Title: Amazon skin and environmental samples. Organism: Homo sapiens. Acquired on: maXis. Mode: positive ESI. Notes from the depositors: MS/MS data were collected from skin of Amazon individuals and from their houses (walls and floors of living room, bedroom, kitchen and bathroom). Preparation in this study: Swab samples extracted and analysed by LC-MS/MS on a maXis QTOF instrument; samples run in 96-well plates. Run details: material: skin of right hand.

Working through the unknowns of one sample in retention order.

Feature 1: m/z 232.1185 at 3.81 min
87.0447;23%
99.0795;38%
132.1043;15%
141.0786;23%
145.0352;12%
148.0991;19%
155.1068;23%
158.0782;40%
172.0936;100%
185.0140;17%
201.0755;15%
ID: Best ion formula, uncertain: C10H18NO5+. This scan alone may not settle the call. Much of the strong signal is not assigned to this ion.

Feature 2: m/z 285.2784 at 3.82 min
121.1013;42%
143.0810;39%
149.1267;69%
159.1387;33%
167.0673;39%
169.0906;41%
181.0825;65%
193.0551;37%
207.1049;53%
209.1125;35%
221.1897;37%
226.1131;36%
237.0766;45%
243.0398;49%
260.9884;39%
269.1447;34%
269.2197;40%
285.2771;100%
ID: Best ion formula, uncertain: C18H37O2+. This scan alone may not settle the call. Much of the strong signal is not assigned to this ion.

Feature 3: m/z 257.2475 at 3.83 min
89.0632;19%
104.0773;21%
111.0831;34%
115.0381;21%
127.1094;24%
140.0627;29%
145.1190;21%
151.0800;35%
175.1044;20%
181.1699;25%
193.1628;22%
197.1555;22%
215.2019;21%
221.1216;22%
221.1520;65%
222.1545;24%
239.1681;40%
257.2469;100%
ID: Best ion formula, uncertain: C16H33O2+. This scan alone may not settle the call. Much of the strong signal is not assigned to this ion.

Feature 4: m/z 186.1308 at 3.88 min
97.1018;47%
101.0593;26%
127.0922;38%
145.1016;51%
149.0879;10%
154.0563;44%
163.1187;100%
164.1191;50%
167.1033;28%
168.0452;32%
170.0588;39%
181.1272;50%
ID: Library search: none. No confident formula. Low-mass fragments fit 97.1018 C7H13+.

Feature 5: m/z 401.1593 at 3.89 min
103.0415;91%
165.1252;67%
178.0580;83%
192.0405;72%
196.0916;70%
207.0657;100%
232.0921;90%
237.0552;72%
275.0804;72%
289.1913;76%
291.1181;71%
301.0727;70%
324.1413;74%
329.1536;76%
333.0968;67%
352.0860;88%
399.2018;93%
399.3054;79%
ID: Best ion formula, uncertain: C22H25O7+. This scan alone may not settle the call.

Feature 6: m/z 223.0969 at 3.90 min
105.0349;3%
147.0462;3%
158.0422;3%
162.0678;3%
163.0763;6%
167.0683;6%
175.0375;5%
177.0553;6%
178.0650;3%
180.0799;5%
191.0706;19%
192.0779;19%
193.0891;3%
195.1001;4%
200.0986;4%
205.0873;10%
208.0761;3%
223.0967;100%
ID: Composition C12H15O4+; not identified further.

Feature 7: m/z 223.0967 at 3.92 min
133.0659;9%
159.0410;5%
160.0487;5%
161.0606;6% C10H9O2+ (loss of C2H6O2)
162.0663;5%
163.0431;4%
163.0768;10%
164.0843;6% C10H12O2+•
165.0511;5%
177.0531;9%
189.0570;4%
190.0647;6%
191.0714;33% C11H11O3+ (loss of CH4O)
192.0778;33% C11H12O3+•
195.1002;6%
205.0851;9% C12H13O3+ (loss of H2O)
208.0712;6%
223.0969;100% C12H15O4+ (precursor)
ID: Composition C12H15O4+; not identified further. This scan alone may not settle the call. (p = 0.98)

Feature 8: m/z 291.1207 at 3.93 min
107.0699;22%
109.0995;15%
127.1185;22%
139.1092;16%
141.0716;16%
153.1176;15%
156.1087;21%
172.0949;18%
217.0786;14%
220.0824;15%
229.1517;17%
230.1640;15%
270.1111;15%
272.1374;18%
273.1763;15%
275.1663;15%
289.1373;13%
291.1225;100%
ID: Best ion formula, uncertain: C14H20NaO5+. This scan alone may not settle the call. Much of the strong signal is not assigned to this ion.

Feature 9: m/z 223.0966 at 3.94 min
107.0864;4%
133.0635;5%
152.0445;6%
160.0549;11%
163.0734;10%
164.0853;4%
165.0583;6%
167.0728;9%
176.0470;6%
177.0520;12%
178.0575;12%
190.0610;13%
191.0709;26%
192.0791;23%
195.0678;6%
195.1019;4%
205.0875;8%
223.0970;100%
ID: Composition C12H15O4+; not identified further.

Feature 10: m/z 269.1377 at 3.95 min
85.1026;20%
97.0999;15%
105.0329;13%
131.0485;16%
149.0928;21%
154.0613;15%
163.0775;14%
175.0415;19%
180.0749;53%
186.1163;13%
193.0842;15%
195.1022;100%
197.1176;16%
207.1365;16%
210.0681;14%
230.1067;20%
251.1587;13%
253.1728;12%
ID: Best ion formula, uncertain: C14H21O5+. This scan alone may not settle the call.

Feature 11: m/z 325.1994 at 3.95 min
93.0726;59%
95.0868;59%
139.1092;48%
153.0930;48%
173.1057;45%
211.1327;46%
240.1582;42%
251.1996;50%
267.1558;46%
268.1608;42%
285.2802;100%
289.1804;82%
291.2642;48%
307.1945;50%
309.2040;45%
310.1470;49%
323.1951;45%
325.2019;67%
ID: Best ion formula, uncertain: C18H29O5+. This scan alone may not settle the call. Much of the strong signal is not assigned to this ion.

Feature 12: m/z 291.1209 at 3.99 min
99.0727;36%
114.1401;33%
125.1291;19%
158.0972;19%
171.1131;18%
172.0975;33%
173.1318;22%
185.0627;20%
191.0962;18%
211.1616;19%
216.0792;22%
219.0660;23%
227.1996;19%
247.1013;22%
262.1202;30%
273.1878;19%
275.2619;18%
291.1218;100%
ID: Best ion formula, uncertain: C14H20NaO5+. This scan alone may not settle the call. Much of the strong signal is not assigned to this ion.

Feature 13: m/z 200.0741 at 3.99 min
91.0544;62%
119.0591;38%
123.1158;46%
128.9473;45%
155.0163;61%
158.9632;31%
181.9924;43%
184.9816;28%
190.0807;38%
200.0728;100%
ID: Best ion formula, uncertain: C9H14NO2S+. Much of the strong signal is not assigned to this ion.

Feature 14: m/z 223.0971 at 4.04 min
148.0515;2%
161.0594;2% C10H9O2+ (loss of C2H6O2)
163.0762;6% C10H11O2+ (loss of C2H4O2)
164.0797;3%
165.0549;3% C9H9O3+ (loss of C3H6O)
177.0546;5% C10H9O3+ (loss of C2H6O)
178.0598;3%
180.0763;2%
181.0848;2% C10H13O3+ (loss of C2H2O)
190.0633;2%
191.0704;21% C11H11O3+ (loss of CH4O)
192.0774;23% C11H12O3+•
193.0825;3%
195.1020;5% C11H15O3+ (loss of CO)
205.0850;6% C12H13O3+ (loss of H2O)
206.0899;2%
208.0720;5% C11H12O4+•
223.0968;100% C12H15O4+ (precursor)
ID: Tentatively 3,4,5-trimethoxycinnamic aldehyde, COc1cc(C=CC=O)cc(OC)c1OC (C12H14O4, [M+H]+). (p = 0.67).
Structure candidates for C12H14O4 [M+H]+, most likely first: 3,4,5-trimethoxycinnamic aldehyde, COc1cc(C=CC=O)cc(OC)c1OC, p=0.67; Apiole, C=CCc1cc(OC)c2c(c1OC)OCO2, p=0.05; 3-(2,4,5-Trimethoxyphenyl)-2-propenal, COc1cc(OC)c(OC)cc1C=CC=O, p=0.05; not listed, p=0.23

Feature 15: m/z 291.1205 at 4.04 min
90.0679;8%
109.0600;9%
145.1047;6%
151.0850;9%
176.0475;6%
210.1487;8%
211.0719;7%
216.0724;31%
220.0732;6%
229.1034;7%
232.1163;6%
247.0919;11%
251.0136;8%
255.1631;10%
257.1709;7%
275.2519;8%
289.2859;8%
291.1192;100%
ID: Best ion formula, uncertain: C14H20NaO5+. This scan alone may not settle the call.

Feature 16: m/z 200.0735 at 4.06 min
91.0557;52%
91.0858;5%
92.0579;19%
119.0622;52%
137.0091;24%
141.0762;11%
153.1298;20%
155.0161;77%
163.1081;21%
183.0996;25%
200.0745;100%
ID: Composition C9H14NO2S+; not identified further. This scan alone may not settle the call.

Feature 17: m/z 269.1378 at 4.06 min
107.0492;12% C7H7O+ (loss of C7H14O4)
135.0845;13%
137.0976;13%
137.1302;13%
154.0655;10%
159.1136;10%
163.0765;23%
165.0869;14%
180.0790;46% C10H12O3+•
181.0763;10%
186.1135;12%
192.0784;12% C11H12O3+•
193.0799;21%
194.0895;11%
195.1007;100% C11H15O3+ (loss of C3H6O2)
196.0999;11%
213.1061;11%
247.1075;10%
ID: Best ion formula, uncertain: C14H21O5+. This scan alone may not settle the call. (p = 0.76)

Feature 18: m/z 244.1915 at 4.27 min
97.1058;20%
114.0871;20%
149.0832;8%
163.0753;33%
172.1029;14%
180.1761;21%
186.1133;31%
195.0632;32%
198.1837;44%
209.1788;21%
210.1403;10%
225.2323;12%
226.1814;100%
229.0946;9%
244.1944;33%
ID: Likely formula C13H25NO3 ([M+H]+, ion C13H26NO3+).

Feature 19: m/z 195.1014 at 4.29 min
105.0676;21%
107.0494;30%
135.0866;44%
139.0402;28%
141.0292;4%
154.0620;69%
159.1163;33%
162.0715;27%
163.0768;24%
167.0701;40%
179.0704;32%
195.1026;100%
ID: Composition C11H15O3+; not identified further.

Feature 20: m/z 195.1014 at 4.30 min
103.0537;23% C8H7+ (loss of C3H8O3)
105.0675;17%
107.0535;28%
127.9672;17%
135.0827;26%
137.0605;21% C8H9O2+ (loss of C3H6O)
139.0389;40% C7H7O3+ (loss of C4H8)
144.9827;14%
148.0484;10%
149.1292;23%
152.9627;27%
154.0630;63% C8H10O3+•
163.0764;80% C10H11O2+ (loss of CH4O)
164.0800;25%
167.0690;22%
180.0800;17%
195.1013;100% C11H15O3+ (precursor)
ID: Composition C11H15O3+; not identified further. This scan alone may not settle the call. (p = 0.98)

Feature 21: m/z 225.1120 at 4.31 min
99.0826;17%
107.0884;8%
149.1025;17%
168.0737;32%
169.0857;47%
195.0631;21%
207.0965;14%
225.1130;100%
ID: Likely formula C12H16O4 ([M+H]+, ion C12H17O4+).

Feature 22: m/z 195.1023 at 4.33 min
103.0537;25% C8H7+ (loss of C3H8O3)
104.0592;28%
123.1137;14%
131.0417;20%
135.0430;26% C8H7O2+ (loss of C3H8O)
135.0798;39% C9H11O+ (loss of C2H4O2)
140.0440;22%
148.0557;18%
154.0626;100% C8H10O3+•
155.0499;36%
155.0673;24%
163.0751;36% C10H11O2+ (loss of CH4O)
167.0700;36% C9H11O3+ (loss of C2H4)
176.0741;30%
177.1203;14%
180.0844;28%
185.1413;29%
195.1022;86% C11H15O3+ (precursor)
ID: [M+H]+ of C11H14O3; a weak lead is Methoxyeugenol, C=CCc1cc(OC)c(O)c(OC)c1 or something close to it. (p = 0.67).
Structure candidates for C11H14O3 [M+H]+, most likely first: Methoxyeugenol, C=CCc1cc(OC)c(O)c(OC)c1, p=0.44; 2,5-Dimethoxy-4-(2-propenyl)phenol, C=CCc1cc(OC)c(O)cc1OC, p=0.06; 4-cyclopropyl-2,6-dimethoxyphenol, COc1cc(C2CC2)cc(OC)c1O, p=0.06; C=CCc1cc(O)c(OC)c(OC)c1, p=0.05; not listed, p=0.39

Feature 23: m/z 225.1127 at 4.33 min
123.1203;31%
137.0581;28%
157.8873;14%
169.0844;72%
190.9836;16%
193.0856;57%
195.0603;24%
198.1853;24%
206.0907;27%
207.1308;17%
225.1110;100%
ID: Best ion formula, uncertain: C12H17O4+. This scan alone may not settle the call.

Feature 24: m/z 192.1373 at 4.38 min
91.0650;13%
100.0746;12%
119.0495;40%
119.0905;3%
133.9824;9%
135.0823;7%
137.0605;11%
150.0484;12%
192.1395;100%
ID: Composition C12H18NO+; not identified further. This scan alone may not settle the call.

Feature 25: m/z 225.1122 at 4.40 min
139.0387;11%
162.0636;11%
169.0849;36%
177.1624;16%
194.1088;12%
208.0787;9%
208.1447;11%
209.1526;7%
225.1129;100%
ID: Likely formula C12H16O4 ([M+H]+, ion C12H17O4+).
